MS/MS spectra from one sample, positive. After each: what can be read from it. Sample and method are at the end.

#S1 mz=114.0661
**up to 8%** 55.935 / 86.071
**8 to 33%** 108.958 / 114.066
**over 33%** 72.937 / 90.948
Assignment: Composition C4H8N3O+; not identified further. This scan alone may not settle the call. Much of the strong signal is not assigned to this ion. It comes off at 22 s.

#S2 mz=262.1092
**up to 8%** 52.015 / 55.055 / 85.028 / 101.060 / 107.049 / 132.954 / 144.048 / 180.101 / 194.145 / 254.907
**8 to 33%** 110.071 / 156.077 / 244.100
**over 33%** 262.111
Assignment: Low-mass fragments fit 110.071 C5H8N3+, 107.049 C7H7O+, 101.060 C5H9O2+, 85.028 C4H5O2+, 55.055 C4H7+. Often a marker: 110.071 (histidine immonium); isomers are possible. It comes off at 26 s.

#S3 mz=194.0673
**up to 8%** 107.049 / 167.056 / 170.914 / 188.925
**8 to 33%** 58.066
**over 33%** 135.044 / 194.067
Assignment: Tentative composition C7H8N5O2+. Another ion of the same compound would help confirm this. It comes off at 33 s.

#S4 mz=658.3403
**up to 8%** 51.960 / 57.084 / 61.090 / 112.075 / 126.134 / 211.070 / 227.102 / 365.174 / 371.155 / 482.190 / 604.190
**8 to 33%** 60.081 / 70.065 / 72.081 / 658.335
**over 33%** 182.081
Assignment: Low-mass fragments fit 72.081 C4H10N+, 70.065 C4H8N+, 60.081 C3H10N+. Often a marker: 70.065 (proline immonium); isomers are possible. It comes off at 100 s.

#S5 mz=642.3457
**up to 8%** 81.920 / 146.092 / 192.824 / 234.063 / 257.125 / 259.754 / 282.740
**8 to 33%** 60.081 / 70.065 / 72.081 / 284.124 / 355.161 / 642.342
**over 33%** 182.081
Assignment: Formula candidates: C30H53NNaO12+, score 0.39. Low-mass fragments fit 72.081 C4H10N+, 70.065 C4H8N+, 60.081 C3H10N+. Often a marker: 70.065 (proline immonium); isomers are possible. It comes off at 135 s.

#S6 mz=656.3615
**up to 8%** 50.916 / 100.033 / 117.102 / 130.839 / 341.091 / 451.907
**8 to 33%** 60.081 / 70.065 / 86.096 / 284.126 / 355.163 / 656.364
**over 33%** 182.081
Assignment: Low-mass fragments fit 117.102 C5H13N2O+, 86.096 C5H12N+, 70.065 C4H8N+, 60.081 C3H10N+. Often a marker: 86.096 (leucine or isoleucine immonium), 70.065 (proline immonium); isomers are possible. It comes off at 137 s.

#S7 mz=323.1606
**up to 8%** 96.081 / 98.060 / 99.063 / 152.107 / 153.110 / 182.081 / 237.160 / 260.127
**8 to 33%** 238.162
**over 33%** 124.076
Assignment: Composition C16H23N2O5+; not identified further. This scan alone may not settle the call. It comes off at 152 s.
Annotated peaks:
  m/z 152.107 C9H14NO+
  m/z 124.076 C7H10NO+
  m/z 98.060 C5H8NO+

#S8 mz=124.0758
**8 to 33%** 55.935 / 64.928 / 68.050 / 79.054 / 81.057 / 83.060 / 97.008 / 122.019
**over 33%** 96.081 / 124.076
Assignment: Composition C7H10NO+; not identified further. This scan alone may not settle the call. It comes off at 152 s.
Annotated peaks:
  m/z 124.076 precursor
  m/z 96.081 C6H10N+ loss of CO
  m/z 79.054 C6H7+ loss of CH3NO
  m/z 68.050 C4H6N+ loss of C3H4O

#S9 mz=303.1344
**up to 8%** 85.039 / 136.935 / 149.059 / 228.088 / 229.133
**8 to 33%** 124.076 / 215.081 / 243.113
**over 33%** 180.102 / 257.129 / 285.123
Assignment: Tentative composition C16H19N2O4+. It comes off at 194 s.
Annotated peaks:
  m/z 285.123 C16H17N2O3+ loss of H2O
  m/z 257.129 C15H17N2O2+ loss of CH2O2
  m/z 243.113 C14H15N2O2+ loss of C2H4O2
  m/z 229.133 C14H17N2O+ loss of C2H2O3
  m/z 215.081 C12H11N2O2+ loss of C4H8O2
  m/z 180.102 C10H14NO2+
  m/z 124.076 C7H10NO+
  m/z 85.039 C3H5N2O+

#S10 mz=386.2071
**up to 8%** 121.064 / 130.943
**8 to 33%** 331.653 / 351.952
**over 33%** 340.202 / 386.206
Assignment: C21H28N3O4+; most likely C21H27N3O4 as [M+H]+. No structure assigned. It comes off at 201 s.
Ranked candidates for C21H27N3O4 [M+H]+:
  O=C(NC1CCN2C(=O)N(C3CCCCC3)C(=O)C2C1)C(O)c1ccccc1 0.21
  something else 0.79
Annotated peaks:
  m/z 386.206 precursor
  m/z 340.202 C20H26N3O2+ loss of CH2O2
  m/z 121.064 C8H9O+

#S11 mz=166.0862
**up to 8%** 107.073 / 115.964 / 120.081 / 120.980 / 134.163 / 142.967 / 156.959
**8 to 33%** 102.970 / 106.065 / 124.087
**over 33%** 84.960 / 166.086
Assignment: Composition C9H12NO2+; not identified further. This scan alone may not settle the call. It comes off at 270 s.

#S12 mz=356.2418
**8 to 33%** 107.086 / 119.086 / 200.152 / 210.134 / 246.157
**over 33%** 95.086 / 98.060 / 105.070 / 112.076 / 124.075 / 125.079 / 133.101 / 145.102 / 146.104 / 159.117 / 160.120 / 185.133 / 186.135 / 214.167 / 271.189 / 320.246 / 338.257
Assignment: Low-mass fragments fit 159.117 C12H15+, 145.102 C11H13+, 133.101 C10H13+, 124.075 C7H10NO+, 119.086 C9H11+, 112.076 C6H10NO+, 107.086 C8H11+, 105.070 C8H9+, 98.060 C5H8NO+, 95.086 C7H11+. It comes off at 298 s.

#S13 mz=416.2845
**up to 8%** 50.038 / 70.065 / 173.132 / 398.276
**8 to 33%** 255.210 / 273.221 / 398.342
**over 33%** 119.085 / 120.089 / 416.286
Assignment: Tentatively ChenoDeoxyCholic acid, CC(CCC(=O)O)C1CCC2C3C(O)CC4CC(O)CCC4(C)C3CCC12C or a related isomer (C24H40O4, [M+Na]+). Class: Steroids and steroid derivatives. What was isolated is the M+1 isotope of that ion. It comes off at 323 s.

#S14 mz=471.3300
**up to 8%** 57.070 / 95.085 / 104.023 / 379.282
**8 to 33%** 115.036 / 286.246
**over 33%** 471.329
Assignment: Low-mass fragments fit 95.085 C7H11+, 57.070 C4H9+. It comes off at 323 s.

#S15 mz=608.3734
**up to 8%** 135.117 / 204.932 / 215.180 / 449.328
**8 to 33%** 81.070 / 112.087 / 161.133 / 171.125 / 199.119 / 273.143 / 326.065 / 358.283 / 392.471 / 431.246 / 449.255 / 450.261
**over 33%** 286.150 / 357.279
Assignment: Low-mass fragments fit 161.133 C12H17+, 135.117 C10H15+, 112.087 C5H10N3+, 81.070 C6H9+. It comes off at 347 s.

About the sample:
Source given for the study: environmental samples
Acquired on: Q Exactive
Preparation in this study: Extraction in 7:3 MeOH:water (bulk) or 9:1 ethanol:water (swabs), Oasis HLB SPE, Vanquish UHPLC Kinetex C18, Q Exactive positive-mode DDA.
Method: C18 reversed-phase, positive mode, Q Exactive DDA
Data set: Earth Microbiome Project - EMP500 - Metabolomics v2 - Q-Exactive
